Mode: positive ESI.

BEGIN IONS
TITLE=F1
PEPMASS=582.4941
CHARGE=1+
57.071 62 C4H9+
68.063 51
74.097 999
87.044 61 C4H7O2+
89.060 78
133.086 67
218.111 55
231.860 46
283.263 236 C18H35O2+
303.306 145
303.349 122
END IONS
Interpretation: Tentative composition C31H68NO8+. RT 663 s.

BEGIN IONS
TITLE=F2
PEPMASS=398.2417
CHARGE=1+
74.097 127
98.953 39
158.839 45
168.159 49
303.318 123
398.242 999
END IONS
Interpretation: Composition C21H33N3NaO3+; not identified further. Another ion of the same compound would help confirm this. RT 540 s.

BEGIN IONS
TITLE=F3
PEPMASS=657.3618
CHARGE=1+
71.923 31
73.039 33
85.031 27
138.854 28
179.942 25
203.052 28
220.123 36
220.145 75 C12H18N3O+
226.085 31 C12H13NNaO2+
243.109 55 C9H15N4O4+
311.172 62 C14H23N4O4+
356.194 41 C18H27N3NaO3+
442.252 39
458.242 535 C26H33N3NaO3+
486.237 115 C27H33N3NaO4+
491.016 28
503.263 340 C27H36N4NaO4+
504.241 48
627.351 67 C35H48N4NaO5+ (CH2O lost)
629.368 46 C35H50N4NaO5+ (CO lost)
639.352 258 C36H48N4NaO5+ (H2O lost)
657.362 999 C36H50N4NaO6+ (precursor)
END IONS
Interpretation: [M+Na]+ of C36H50N4O6; a weak lead is CC(=O)NC(CCc1ccccc1)C(=O)NC(CC(C)C)C(=O)NC(Cc1ccccc1)C(=O)NC(CC(C)C)C(=O)C1(C)CO1 or something close to it. Likely class: Polypeptides. RT 588 s.
Chance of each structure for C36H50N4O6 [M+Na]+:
- 62% CC(=O)NC(CCc1ccccc1)C(=O)NC(CC(C)C)C(=O)NC(Cc1ccccc1)C(=O)NC(CC(C)C)C(=O)C1(C)CO1
- 38% other

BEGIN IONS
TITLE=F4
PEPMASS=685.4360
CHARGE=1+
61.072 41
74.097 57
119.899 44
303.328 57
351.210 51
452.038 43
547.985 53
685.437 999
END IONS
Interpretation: Composition C42H63NaO4P+; not identified further. Another ion of the same compound would help confirm this. RT 725 s.

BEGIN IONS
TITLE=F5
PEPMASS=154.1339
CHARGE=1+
57.045 163 C2H5N2+ (C6H11N lost)
57.070 18 C4H9+ (C4H7N3 lost)
96.081 31 C6H10N+ (C2H6N2 lost)
98.072 102 C4H8N3+ (C4H8 lost)
99.020 13
111.950 18
113.108 153 C6H13N2+ (C2H3N lost)
114.883 12
141.022 15
143.112 14
144.867 16
145.173 14
146.065 13
146.175 12
146.960 18
146.972 15
149.105 21
149.119 18
149.191 25
150.036 15
150.074 25
150.885 17
150.901 34
150.974 49
151.804 11
151.834 16
154.134 999 C8H16N3+ (precursor)
END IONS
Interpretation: Composition C8H16N3+; not identified further. A better scan would help confirm this. RT 956 s.

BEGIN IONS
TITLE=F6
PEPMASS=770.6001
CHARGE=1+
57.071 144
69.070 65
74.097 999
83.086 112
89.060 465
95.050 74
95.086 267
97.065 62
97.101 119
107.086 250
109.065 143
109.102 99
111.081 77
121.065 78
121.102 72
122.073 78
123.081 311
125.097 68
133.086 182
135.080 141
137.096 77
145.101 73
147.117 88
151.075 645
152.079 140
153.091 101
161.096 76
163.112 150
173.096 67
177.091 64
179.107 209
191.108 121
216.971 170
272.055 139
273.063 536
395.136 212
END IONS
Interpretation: Low-mass fragments fit 173.096 C12H13O+, 163.112 C11H15O+, 161.096 C11H13O+, 153.091 C9H13O2+, 151.075 C9H11O2+, 147.117 C11H15+, 145.101 C11H13+, 137.096 C9H13O+, 135.080 C9H11O+, 133.086 C6H13O3+, 125.097 C8H13O+, 123.081 C8H11O+, 121.102 C9H13+, 121.065 C8H9O+, 111.081 C7H11O+, 109.102 C8H13+, 109.065 C7H9O+, 107.086 C8H11+, 97.101 C7H13+, 97.065 C6H9O+, 95.050 C6H7O+, 89.060 C4H9O2+. Commonly read as 133.086 (polyethylene glycol unit), 89.060 (polyethylene glycol unit), though other structures fit. RT 682 s.

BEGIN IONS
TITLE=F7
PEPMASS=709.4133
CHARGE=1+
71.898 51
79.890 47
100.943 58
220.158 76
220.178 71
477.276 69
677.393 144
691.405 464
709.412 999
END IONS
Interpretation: Tentative composition C36H62NaO12+. A better scan would help confirm this. RT 628 s.

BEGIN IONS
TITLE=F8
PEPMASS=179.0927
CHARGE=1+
59.050 31
95.061 190 C5H7N2+ (C3H4N2O lost)
120.056 32
132.860 43
135.122 30
135.890 82
137.082 999 C6H9N4+ (C2H2O lost)
137.861 243
137.874 35
139.012 44
139.087 34
139.815 33
161.082 72 C8H9N4+ (H2O lost)
179.093 144 C8H11N4O+ (precursor)
END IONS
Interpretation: Composition C8H11N4O+; not identified further. A better scan would help confirm this. RT 915 s.

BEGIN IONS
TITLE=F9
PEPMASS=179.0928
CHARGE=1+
95.061 172 C5H7N2+ (C3H4N2O lost)
135.121 44
135.889 46
135.954 33
137.082 999 C6H9N4+ (C2H2O lost)
137.860 45
139.086 46 C7H11N2O+ (CN2 lost)
179.093 148 C8H11N4O+ (precursor)
END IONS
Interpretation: C8H11N4O+; most likely C8H10N4O as [M+H]+. No structure assigned. RT 849 s.

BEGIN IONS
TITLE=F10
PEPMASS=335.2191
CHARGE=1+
95.086 76 C7H11+
193.083 156 C9H14NaO3+
317.209 99 C18H30NaO3+ (H2O lost)
335.218 999 C18H32NaO4+ (precursor)
END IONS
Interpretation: C18H32NaO4+; most likely C18H32O4 as [M+Na]+. No structure assigned. RT 571 s.

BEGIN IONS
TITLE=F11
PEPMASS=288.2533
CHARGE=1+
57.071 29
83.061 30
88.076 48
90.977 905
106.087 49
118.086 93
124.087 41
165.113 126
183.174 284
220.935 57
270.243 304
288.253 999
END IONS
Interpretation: Composition C16H34NO3+; not identified further. RT 837 s.

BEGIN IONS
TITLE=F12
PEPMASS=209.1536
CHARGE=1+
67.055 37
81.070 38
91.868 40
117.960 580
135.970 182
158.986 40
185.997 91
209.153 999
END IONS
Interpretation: Tentative composition C13H21O2+. This spectrum alone may not be enough to confirm it. RT 598 s.

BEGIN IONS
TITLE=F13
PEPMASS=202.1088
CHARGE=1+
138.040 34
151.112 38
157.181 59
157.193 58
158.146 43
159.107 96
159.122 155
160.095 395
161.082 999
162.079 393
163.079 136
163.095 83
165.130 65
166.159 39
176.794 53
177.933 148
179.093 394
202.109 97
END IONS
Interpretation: Composition C10H12N5+; not identified further. A better scan would help confirm this. RT 906 s.

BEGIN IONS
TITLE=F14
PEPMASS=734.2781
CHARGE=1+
52.953 46
79.097 51
85.064 53
86.893 52
113.096 52 C7H13O+
168.213 60
220.003 177
234.165 63
247.094 85 C12H16NaO4+
294.035 62
295.045 999 C13H11O8+
303.324 61
317.172 119 C17H26NaO4+
329.003 58
330.367 54
338.064 251 C16H13NNaO6+
339.251 120
340.253 82
353.827 53
403.213 64 C23H31O6+
414.464 63
480.300 86
642.232 62
674.264 270
734.276 186 C37H45NNaO13+ (precursor)
END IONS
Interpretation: Tentative composition C37H45NNaO13+. Another ion of the same compound would help confirm this. RT 579 s.

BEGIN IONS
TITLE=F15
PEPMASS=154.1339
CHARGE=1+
57.045 169 C2H5N2+ (C6H11N lost)
57.070 18 C4H9+ (C4H7N3 lost)
57.892 13
72.081 11 C4H10N+ (C4H6N2 lost)
96.081 32 C6H10N+ (C2H6N2 lost)
97.132 10
98.072 99 C4H8N3+ (C4H8 lost)
99.019 11
111.944 13
111.952 16
113.108 154 C6H13N2+ (C2H3N lost)
141.837 14
146.024 21
146.891 9
146.925 14
147.045 10
147.829 15
147.839 11
147.909 13
149.108 16
149.192 21
149.998 42
150.038 11
150.072 37
150.885 20
150.901 32
150.936 11
150.976 14
151.833 17
151.883 30
154.134 999 C8H16N3+ (precursor)
END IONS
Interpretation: Composition C8H16N3+; not identified further. A better scan would help confirm this. RT 933 s.

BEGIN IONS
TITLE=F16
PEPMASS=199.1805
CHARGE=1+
69.071 39
73.011 33
73.929 86
73.954 45
73.958 32
74.097 999 C4H12N+
74.890 53
75.033 35
83.086 72 C6H11+
100.076 313 C5H10NO+ (C6H13N lost)
190.816 31
199.180 303 C11H23N2O+ (precursor)
END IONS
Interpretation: C11H23N2O+; most likely C11H22N2O as [M+H]+. No structure assigned. A better scan would help confirm this. RT 950 s.
Chance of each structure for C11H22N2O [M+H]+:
- 37% 3-cyclohexyl-1,1-diethylurea, CCN(CC)C(=O)NC1CCCCC1
- 4% 3-(cyclopentylmethyl)-1,1-diethylurea, CCN(CC)C(=O)NCC1CCCC1
- 59% other

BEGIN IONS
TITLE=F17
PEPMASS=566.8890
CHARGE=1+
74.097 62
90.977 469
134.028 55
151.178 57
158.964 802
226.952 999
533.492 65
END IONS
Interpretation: Reads as inorganic or metal-containing ion. RT 615 s.

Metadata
Instrument: Q Exactive HF
Preparation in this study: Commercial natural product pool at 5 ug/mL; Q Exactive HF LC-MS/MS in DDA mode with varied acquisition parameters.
Dose: 5 ug/mL
Material: commercial natural products pool
Method: DDA, NCE 30
Dataset: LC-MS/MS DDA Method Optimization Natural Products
